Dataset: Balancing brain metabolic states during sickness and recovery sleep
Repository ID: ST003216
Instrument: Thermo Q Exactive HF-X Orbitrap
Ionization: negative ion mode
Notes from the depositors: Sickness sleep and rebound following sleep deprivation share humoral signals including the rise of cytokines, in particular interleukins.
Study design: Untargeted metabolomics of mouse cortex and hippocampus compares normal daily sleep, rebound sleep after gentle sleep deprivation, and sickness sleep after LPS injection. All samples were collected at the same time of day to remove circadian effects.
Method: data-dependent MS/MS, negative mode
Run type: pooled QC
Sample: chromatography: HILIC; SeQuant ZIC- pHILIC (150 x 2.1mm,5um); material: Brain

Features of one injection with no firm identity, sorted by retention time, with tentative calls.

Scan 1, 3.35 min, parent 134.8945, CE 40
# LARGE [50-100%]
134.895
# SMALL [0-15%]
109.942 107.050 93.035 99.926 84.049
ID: No confident formula. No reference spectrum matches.

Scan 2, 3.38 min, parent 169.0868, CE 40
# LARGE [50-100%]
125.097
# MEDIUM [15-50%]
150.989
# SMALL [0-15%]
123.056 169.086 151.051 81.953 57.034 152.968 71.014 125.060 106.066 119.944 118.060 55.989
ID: Neutral losses: CO2 to 125.097. Candidate ion formulas, none certain: C9H13O3- (41% of fragment height). The first would be C9H14O3 as [M-H]-. Under C9H13O3-: fragments: 125.097 C8H13O-, 71.014 C3H3O2-, 57.034 C3H5O-. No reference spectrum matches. The spectrum may be mixed.

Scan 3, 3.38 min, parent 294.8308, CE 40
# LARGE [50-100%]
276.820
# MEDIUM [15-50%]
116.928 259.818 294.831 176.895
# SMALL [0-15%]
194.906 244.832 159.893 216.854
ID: Likely inorganic or metal-containing ion.

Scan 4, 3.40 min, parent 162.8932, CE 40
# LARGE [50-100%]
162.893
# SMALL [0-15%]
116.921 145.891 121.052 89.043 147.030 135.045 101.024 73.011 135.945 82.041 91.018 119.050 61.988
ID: No confident formula. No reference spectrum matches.

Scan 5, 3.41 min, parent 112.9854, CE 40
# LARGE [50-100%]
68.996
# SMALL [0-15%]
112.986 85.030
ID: Tentatively Trifluoroacetic acid, O=C(O)C(F)(F)F or a related isomer (C2HF3O2, [M-H]-). Class: Carboxylic acids and derivatives.
Peak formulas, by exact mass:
112.986: C2F3O2- (precursor)
68.996: CF3- (CO2 lost)
Chance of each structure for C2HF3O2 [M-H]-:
Trifluoroacetic acid, O=C(O)C(F)(F)F (0.49)
none of these (0.51)

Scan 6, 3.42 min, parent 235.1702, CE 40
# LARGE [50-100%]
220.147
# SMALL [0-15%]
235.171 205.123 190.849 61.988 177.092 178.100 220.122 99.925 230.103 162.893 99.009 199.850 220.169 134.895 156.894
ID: Candidate ion formulas, none certain: C15H23O2- (43% of fragment height). The first would be C15H24O2 as [M-H]-. Under C15H23O2-: main product ions: 205.123 C13H17O2-, 177.092 C11H13O2-. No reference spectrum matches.

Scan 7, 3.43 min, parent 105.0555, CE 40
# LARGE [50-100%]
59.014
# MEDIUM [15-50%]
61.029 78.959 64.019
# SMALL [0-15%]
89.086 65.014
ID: Neutral losses: C2H6O to 59.014. No confident formula. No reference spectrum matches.

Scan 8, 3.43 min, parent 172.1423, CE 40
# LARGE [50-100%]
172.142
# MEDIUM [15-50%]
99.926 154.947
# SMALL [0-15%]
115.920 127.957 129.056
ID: Ion formula C10H19O2-; adduct and structure open. What was isolated is the M+1 isotope of that ion.

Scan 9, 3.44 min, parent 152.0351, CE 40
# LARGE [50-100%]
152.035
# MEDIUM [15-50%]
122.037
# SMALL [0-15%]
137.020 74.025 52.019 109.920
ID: C7H6NO3-; most likely C7H7NO3 as [M-H]-. No structure assigned.

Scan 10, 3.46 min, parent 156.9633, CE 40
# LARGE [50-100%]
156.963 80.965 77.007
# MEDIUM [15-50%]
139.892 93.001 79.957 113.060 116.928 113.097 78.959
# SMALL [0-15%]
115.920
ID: Tentative composition C2H5O4S2-. The spectrum may be mixed.
Peak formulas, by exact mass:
156.963: C2H5O4S2- (precursor)
93.001: C2H5O2S- (O2S lost)
80.965: HO3S- (C2H4OS lost)
77.007: C2H5OS- (SO3 lost)
Chance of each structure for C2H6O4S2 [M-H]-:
1-hydroxy-2-sulfosulfanylethane, O=S(=O)(O)SCCO (0.20)
none of these (0.80)

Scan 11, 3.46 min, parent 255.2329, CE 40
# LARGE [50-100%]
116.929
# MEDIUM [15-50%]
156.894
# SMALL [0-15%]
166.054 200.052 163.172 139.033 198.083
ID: C16H31O2-; most likely C16H32O2 as [M-H]-. No structure assigned. Much of the strong signal is not assigned to this ion.

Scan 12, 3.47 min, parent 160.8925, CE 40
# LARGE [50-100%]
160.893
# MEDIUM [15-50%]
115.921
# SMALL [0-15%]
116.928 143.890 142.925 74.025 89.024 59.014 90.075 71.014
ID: Likely inorganic or metal-containing ion.

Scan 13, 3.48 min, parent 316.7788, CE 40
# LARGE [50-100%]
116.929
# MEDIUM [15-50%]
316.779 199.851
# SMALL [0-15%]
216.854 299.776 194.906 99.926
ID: Likely inorganic or metal-containing ion.

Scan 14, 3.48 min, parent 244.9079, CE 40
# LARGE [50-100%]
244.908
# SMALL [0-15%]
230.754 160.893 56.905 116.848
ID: Tentative composition C8Cl3N2O-.

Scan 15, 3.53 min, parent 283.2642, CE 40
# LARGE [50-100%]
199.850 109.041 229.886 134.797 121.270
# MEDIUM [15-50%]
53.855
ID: Ion formula C18H35O2-; adduct and structure open. Much of the strong signal is not assigned to this ion.

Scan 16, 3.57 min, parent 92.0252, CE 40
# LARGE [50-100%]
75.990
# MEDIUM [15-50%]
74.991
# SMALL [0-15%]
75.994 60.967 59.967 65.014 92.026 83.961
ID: Ion formula C4H2N3-; adduct and structure open. May be an in-source fragment. Much of the strong signal is not assigned to this ion.

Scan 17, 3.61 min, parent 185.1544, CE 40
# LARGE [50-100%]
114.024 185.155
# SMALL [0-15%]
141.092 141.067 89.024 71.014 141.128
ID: Ion formula C11H21O2-; adduct and structure open. Much of the strong signal is not assigned to this ion.

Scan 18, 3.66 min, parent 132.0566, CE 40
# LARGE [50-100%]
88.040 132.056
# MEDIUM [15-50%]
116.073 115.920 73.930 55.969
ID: Tentative composition C7H6N3-. Much of the strong signal is not assigned to this ion.

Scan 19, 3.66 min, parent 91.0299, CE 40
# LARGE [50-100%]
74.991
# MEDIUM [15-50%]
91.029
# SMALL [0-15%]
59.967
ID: Tentative composition C5H3N2-. May be an in-source fragment. Much of the strong signal is not assigned to this ion.
